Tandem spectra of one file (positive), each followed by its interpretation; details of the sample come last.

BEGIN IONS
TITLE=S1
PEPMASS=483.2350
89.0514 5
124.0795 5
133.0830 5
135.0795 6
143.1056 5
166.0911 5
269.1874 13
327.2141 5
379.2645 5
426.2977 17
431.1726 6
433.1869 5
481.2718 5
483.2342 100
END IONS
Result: Composition C26H36NaO7+; not identified further. Another ion of the same compound would help confirm this. RT = 267 s

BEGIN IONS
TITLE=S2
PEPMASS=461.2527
81.0321 17 C5H5O+
171.1148 18 C13H15+
273.1814 27 C18H25O2+
303.1561 47 C18H23O4+
337.2139 20 C23H29O2+
355.2241 100 C23H31O3+
356.2280 24
367.1877 25 C23H27O4+ (loss of C3H10O3)
383.2203 15 C24H31O4+ (loss of C2H6O3)
385.1995 29 C23H29O5+ (loss of C3H8O2)
425.2303 63 C26H33O5+ (loss of 2 H2O)
426.2354 16
443.2413 19 C26H35O6+ (loss of H2O)
461.2519 24 C26H37O7+ precursor
END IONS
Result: Ion C26H37O7+, likely [M+H]+ of C26H36O7; structure open. (p = 0.87). RT = 268 s

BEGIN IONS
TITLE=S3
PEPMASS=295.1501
92.0303 2
95.0857 4 C7H11+
137.0893 2
153.1257 5 C10H17O+
154.1291 2
173.0705 4
175.1105 4 C12H15O+
204.0699 13
213.1279 2
235.1306 22
236.1424 3
268.7879 2
290.0811 2
295.1500 100 C14H24NaO5+ precursor
END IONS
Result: Ion C14H24NaO5+, likely [M+Na]+ of C14H24O5; structure open. A better scan would help confirm this. (p = 0.73). RT = 269 s.
Ranked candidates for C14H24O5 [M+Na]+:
  CC(=O)OC1CC(C(C)(C)O)C(OC(C)=O)CC1C (0.10)
  other (0.90)

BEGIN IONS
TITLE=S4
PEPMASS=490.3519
89.0574 8
161.1324 19 C12H17+
255.2090 11 C19H27+
271.2035 12 C19H27O+
273.2217 19 C19H29O+
373.1552 9
383.2900 8 C26H39O2+
412.3133 12
428.3135 8 C27H42NO3+ (loss of C2H6O2)
430.3293 44 C27H44NO3+ (loss of C2H4O2)
431.3329 11
432.3399 10 C27H46NO3+ (loss of C2H2O2)
472.3420 12 C29H46NO4+ (loss of H2O)
490.3517 100 C29H48NO5+ precursor
END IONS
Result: Ion C29H48NO5+, likely [M+H]+ of C29H47NO5; structure open. (p = 0.88). RT = 269 s.
Ranked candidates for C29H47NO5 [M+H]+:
  CC(=O)OC1CC(CO)CNC12OC1CC3C4CCC5CC(O)CCC5(C)C4CCC3(C)C1C2C (in silico) (0.15)
  CC(=O)OC1CCC2(C)C(CCC3C2CCC2(C)C3CC3OC4(NCC(CO)CC4O)C(C)C32)C1 (in silico) (0.03)
  other (0.82)

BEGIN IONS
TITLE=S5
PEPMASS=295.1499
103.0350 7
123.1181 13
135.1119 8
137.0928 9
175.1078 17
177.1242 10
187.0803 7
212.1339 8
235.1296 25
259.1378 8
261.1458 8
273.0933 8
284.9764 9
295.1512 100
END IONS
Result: Best ion formula, uncertain: C14H24NaO5+. RT = 270 s

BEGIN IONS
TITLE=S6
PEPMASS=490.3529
161.1300 15 C12H17+
255.2111 8 C19H27+
273.2195 16 C19H29O+
274.2262 6
383.2960 8
384.2890 5 C25H38NO2+
412.3236 20
413.3215 6 C24H45O5+ (loss of C5H3N)
428.3089 5 C27H42NO3+ (loss of C2H6O2)
430.3300 39 C27H44NO3+ (loss of C2H4O2)
431.3336 12
487.3229 5
488.3239 7
490.3515 100 C29H48NO5+ precursor
END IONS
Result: Best ion formula, uncertain: C29H48NO5+. A better scan would help confirm this. (p = 0.90). RT = 271 s

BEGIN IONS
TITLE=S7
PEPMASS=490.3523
159.1160 5 C12H15+
161.1296 10 C12H17+
255.2064 6 C19H27+
273.2206 10 C19H29O+
383.2917 9 C26H39O2+
410.3058 5 C27H40NO2+ (loss of C2H8O3)
412.3178 13 C27H42NO2+ (loss of C2H6O3)
413.3244 6 C24H45O5+ (loss of C5H3N)
430.3303 46 C27H44NO3+ (loss of C2H4O2)
431.3331 14
472.3430 9 C29H46NO4+ (loss of H2O)
487.3258 5
488.3412 5
490.3529 100 C29H48NO5+ precursor
END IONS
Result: Best ion formula, uncertain: C29H48NO5+. A better scan would help confirm this. (p = 0.89). RT = 272 s

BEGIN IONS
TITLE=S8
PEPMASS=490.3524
121.0653 6 C8H9O+
161.1309 20 C12H17+
255.2095 6 C19H27+
273.2189 19 C19H29O+
274.2235 9
383.2913 11 C26H39O2+
412.3159 14 C27H42NO2+ (loss of C2H6O3)
413.3250 9 C24H45O5+ (loss of C5H3N)
428.3098 5 C27H42NO3+ (loss of C2H6O2)
430.3308 61 C27H44NO3+ (loss of C2H4O2)
431.3331 14
472.3419 9 C29H46NO4+ (loss of H2O)
488.3368 8
490.3522 100 C29H48NO5+ precursor
END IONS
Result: Composition C29H48NO5+; not identified further. A better scan would help confirm this. (p = 0.91). RT = 272 s

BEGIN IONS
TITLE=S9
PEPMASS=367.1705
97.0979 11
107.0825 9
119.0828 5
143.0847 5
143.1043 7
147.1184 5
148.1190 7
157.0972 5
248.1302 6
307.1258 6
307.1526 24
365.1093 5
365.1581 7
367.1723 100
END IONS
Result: Best ion formula, uncertain: C17H28NaO7+. A better scan would help confirm this. RT = 274 s

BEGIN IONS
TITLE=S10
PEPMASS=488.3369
121.0624 5 C8H9O+
161.0946 4 C11H13O+
161.1310 9 C12H17+
271.2046 12 C19H27O+
272.2047 6
381.2802 8
410.3058 10 C27H40NO2+ (loss of C2H6O3)
426.3003 7 C27H40NO3+ (loss of C2H6O2)
428.3145 27 C27H42NO3+ (loss of C2H4O2)
429.3186 9
430.3287 6 C27H44NO3+ (loss of C2H2O2)
470.3286 8
486.3216 21
488.3371 100 C29H46NO5+ precursor
END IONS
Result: Ion C29H46NO5+, likely [M+H]+ of C29H45NO5; structure open. (p = 0.84). RT = 275 s

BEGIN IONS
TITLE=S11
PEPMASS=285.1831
81.0690 7 C6H9+
93.0673 7 C7H9+
121.0624 100 C8H9O+
133.0953 8
147.1176 6
151.1113 29 C10H15O+
159.1126 16
161.0961 8 C11H13O+
165.1257 11 C11H17O+
173.1221 6
225.1435 10
228.1990 8
267.1670 13
285.1833 74
END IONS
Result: Tentatively Androsta-1,4-Dien-3,17-Dione, CC12C=CC(=O)C=C1CCC1C2CCC2(C)C(=O)CCC12 (C19H24O2, [M+H]+). (p = 0.56). RT = 275 s.
Ranked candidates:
  Androsta-1,4-Dien-3,17-Dione, CC12C=CC(=O)C=C1CCC1C2CCC2(C)C(=O)CCC12 as [M+H]+ (0.56)
  CC12CCC3C(CCC4=CC(=O)C=CC43C)C1CC(=O)C2 as [M+H]+ (0.14)
  CC12C=CC(=O)C=C1CCC1C2CCC2(C)C(O)CCC12O as [M+H-H2O]+ (0.11)
  other (0.19)

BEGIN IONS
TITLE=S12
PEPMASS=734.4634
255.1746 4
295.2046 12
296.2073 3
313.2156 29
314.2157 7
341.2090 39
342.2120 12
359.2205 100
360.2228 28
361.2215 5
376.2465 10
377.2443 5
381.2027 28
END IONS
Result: Tentative formulas, best first: C37H68NO13+, score 0.21. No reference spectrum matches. RT = 278 s

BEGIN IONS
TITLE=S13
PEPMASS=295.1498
83.0840 3 C6H11+
115.0388 3 C5H7O3+
133.0989 5
145.0993 3
149.0899 3
161.1389 4
168.1747 3
177.1247 5
179.0822 3
210.1322 3
229.1900 3
235.1269 22 C12H20NaO3+ (loss of C2H4O2)
236.1324 4
295.1485 100 C14H24NaO5+ precursor
END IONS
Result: Best ion formula, uncertain: C14H24NaO5+. A better scan would help confirm this. (p = 0.82). RT = 278 s

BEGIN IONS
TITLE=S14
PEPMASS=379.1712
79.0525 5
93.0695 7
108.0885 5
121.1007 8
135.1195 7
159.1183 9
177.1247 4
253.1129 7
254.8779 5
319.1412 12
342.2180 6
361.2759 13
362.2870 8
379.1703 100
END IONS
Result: Fragments with one fitting formula: 121.1007 C9H13+, 93.0695 C7H9+. Formula: undetermined. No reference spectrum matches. RT = 279 s

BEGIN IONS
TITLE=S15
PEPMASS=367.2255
121.0637 15 C8H9O+
131.0847 13 C10H11+
135.0772 15
145.0991 9 C11H13+
147.0781 28 C10H11O+
159.0798 16 C11H11O+
161.0912 8
171.0760 8
173.0966 20 C12H13O+
197.1285 9 C15H17+
199.1107 10 C14H15O+
321.2185 16 C23H29O+ (loss of CH2O2)
349.2108 14 C24H29O2+ (loss of H2O)
367.2254 100 C24H31O3+ precursor
END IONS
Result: Best ion formula, uncertain: C24H31O3+. (p = 0.86). RT = 283 s

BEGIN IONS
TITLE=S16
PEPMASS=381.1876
79.0541 5 C6H7+
93.0678 5
121.0993 22
161.1290 6
173.0933 4
319.1500 5
321.1657 19 C16H26NaO5+ (loss of C2H4O2)
323.1449 9
347.2003 7
361.2804 6
365.2087 6
379.1724 13
379.2930 11
381.1880 100 C18H30NaO7+ precursor
END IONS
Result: Best ion formula, uncertain: C18H30NaO7+. A better scan would help confirm this. (p = 0.76). RT = 285 s

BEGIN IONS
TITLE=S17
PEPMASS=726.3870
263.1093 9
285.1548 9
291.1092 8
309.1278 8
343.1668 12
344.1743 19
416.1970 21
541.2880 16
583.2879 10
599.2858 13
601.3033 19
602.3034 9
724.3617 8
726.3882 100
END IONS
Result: Formula: undetermined. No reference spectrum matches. RT = 285 s

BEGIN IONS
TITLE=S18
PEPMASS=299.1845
85.0675 12
93.0665 23
95.0847 12 C7H11+
98.1063 11
105.0681 23 C8H9+
107.0816 30
121.1004 100 C9H13+
125.0948 19 C8H13O+
145.1017 17 C11H13+
161.1295 28 C12H17+
179.1414 23 C12H19O+
197.1314 12 C15H17+
257.2209 13
299.1809 20 C16H27O5+ precursor
END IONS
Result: Tentatively Artemether, COC1OC2OC3(C)CCC4C(C)CCC(C1C)C24OO3 (C16H26O5, [M+H]+). (p = 0.55). RT = 285 s.
Ranked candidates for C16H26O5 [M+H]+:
  Artemether, COC1OC2OC3(C)CCC4C(C)CCC(C1C)C24OO3 (0.55)
  COC1OC(OC(C)=O)C23OCCC2C(C)CCC3C1C (0.06)
  other (0.39)

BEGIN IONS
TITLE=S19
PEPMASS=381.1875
119.0823 4
121.0992 16
122.1042 3
123.0784 3
161.1305 7
179.1425 3 C12H19O+
261.1422 4 C14H22NaO3+
303.1661 4
321.1660 12
323.1492 5
361.2785 6
379.1684 3
379.2913 8
381.1877 100 C18H30NaO7+ precursor
END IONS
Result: Ion C18H30NaO7+, likely [M+Na]+ of C18H30O7; structure open. A better scan would help confirm this. (p = 0.93). RT = 286 s

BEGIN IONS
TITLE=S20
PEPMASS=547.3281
197.1042 4 C13H13N2+
240.1227 7 C12H18NO4+
255.1477 33 C16H19N2O+
319.1666 5 C22H23O2+
348.2043 5 C22H26N3O+
349.2182 5 C18H29N4O3+
362.2236 7 C23H28N3O+
420.2297 8 C30H30NO+
421.2364 6
422.2428 91
423.2479 25
424.2469 5
545.3142 22
547.3286 100 C32H43N4O4+ precursor
END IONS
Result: Ion C32H43N4O4+, likely [M+H]+ of C32H42N4O4; structure open. Class: Tetrapyrroles and derivatives. (p = 0.75). RT = 288 s

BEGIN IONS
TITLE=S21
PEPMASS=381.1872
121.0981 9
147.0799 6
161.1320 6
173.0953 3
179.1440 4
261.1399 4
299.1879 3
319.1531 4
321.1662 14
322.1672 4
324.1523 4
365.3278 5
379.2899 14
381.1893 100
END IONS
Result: Neutral losses: C2H4O2 to 321.1662. Formula: undetermined. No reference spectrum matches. RT = 288 s

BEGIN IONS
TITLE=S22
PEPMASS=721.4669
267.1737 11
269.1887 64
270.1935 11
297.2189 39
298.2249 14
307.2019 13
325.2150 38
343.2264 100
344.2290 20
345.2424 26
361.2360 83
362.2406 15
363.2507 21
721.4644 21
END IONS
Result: Possibly a dimer of the ion at 361.2360. Tentative formulas, best first: C44H65O8+, score 0.14. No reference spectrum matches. RT = 289 s

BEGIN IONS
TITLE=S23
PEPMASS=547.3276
255.1472 43 C16H19N2O+
256.1524 7
319.1700 4 C22H23O2+
333.1784 4
334.1899 8 C21H24N3O+
347.1999 4 C24H27O2+
348.2055 8 C22H26N3O+
362.2269 7 C21H32NO4+
420.2303 7 C30H30NO+
421.2378 9
422.2436 100
423.2446 29
545.3228 15
547.3276 94
END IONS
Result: Ion C32H43N4O4+, likely [M+H]+ of C32H42N4O4; structure open. Class: Tetrapyrroles and derivatives. (p = 0.76). RT = 289 s

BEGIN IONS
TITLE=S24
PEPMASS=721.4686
171.1147 24 C13H15+
269.1924 81
295.2208 23
297.2176 56 C21H29O+
325.2155 51 C22H29O2+
343.2230 86 C22H31O3+
344.2250 34
345.2439 23
361.2372 100 C22H33O4+
362.2399 40
363.2525 31 C22H35O4+
364.2580 26
719.1840 24
721.4644 63 C44H65O8+ precursor
END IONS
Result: Best ion formula, uncertain: C44H65O8+. Another ion of the same compound would help confirm this. (p = 0.50). RT = 290 s

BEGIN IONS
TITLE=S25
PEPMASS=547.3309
211.1233 3 C14H15N2+
225.1390 3 C15H17N2+
255.1479 22 C16H19N2O+
256.1522 3
305.1464 3 C16H21N2O4+
362.2207 5 C23H28N3O+
363.2340 3 C19H31N4O3+
420.2279 4
421.2332 7 C27H33O4+
422.2431 63
423.2451 20
424.2581 4
545.3195 19
547.3284 100 C32H43N4O4+ precursor
END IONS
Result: Ion C32H43N4O4+, likely [M+H]+ of C32H42N4O4; structure open. Class: Tetrapyrroles and derivatives. A better scan would help confirm this. (p = 0.74). RT = 290 s

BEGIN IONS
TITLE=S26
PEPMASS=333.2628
93.0671 13
95.0854 19 C7H11+
113.0941 12 C7H13O+
123.1139 27 C9H15+
127.1085 9
135.1149 23 C10H15+
147.1189 13
169.1210 14 C10H17O2+
195.1363 16
201.1441 9
203.1248 14 C10H19O4+
279.2299 100 C18H31O2+ (loss of 3 H2O)
280.2346 26
297.2419 22 C18H33O3+ (loss of 2 H2O)
END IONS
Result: Ion C18H37O5+, likely [M+H]+ of C18H36O5; structure open. A better scan would help confirm this. (p = 0.76). RT = 292 s.
Ranked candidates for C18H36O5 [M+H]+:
  9,10,12-trihydroxyoctadecanoic acid, CCCCCCC(O)CC(O)C(O)CCCCCCCC(=O)O (0.08)
  Isophloionolic acid, O=C(O)CCCCCCCC(O)C(O)CCCCCCCCO (0.04)
  other (0.88)

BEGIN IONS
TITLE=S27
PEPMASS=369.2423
119.0837 12 C9H11+
121.0643 30 C8H9O+
147.0780 25 C10H11O+
161.0963 11 C11H13O+
167.1041 27 C10H15O2+
173.0947 41 C12H13O+
199.1488 12
228.1423 12
235.1689 30 C15H23O2+
307.2131 16
323.2331 20 C23H31O+ (loss of CH2O2)
333.2205 15 C24H29O+ (loss of 2 H2O)
353.2124 19
369.2399 100 C24H33O3+ precursor
END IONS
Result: Best ion formula, uncertain: C24H33O3+. A better scan would help confirm this. (p = 0.85). RT = 293 s

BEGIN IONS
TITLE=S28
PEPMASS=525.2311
89.0582 5 C4H9O2+
109.0566 3
145.0988 11
155.0648 3 C6H12NaO3+
161.1288 4
203.1478 8
285.1429 6
347.1698 4 C16H27O8+
405.1854 8
465.2083 15
466.2167 5
523.2872 6
523.3787 4
525.2305 100 C24H38NaO11+ precursor
END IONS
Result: Best ion formula, uncertain: C24H38NaO11+. A better scan would help confirm this. (p = 0.87). RT = 294 s

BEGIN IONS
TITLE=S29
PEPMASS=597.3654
180.1000 100 C10H14NO2+
181.1037 16
303.1678 4 C17H23N2O3+
305.1852 40
306.1919 7
595.2745 3
595.3365 3
597.3649 13 C33H49N4O6+ precursor
END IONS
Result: Tentatively Stercobilinogen, CCC1C(=O)NC(Cc2[nH]c(Cc3[nH]c(CC4NC(=O)C(C)C4CC)c(C)c3CCC(=O)O)c(CCC(=O)O)c2C)C1C (C33H48N4O6, [M+H]+). A better scan would help confirm this. (p = 0.64). RT = 295 s.
Ranked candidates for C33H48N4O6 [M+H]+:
  Stercobilinogen, CCC1C(=O)NC(Cc2[nH]c(Cc3[nH]c(CC4NC(=O)C(C)C4CC)c(C)c3CCC(=O)O)c(CCC(=O)O)c2C)C1C (0.64)
  other (0.36)

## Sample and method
Organism: Homo sapiens
Instrument: maXis
Study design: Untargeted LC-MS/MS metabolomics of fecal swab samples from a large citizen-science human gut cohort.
Material: feces
Clinical group: unhealthy (not otherwise specified)
Extract: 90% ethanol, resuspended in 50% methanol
Project: AmericanGut3K dataset
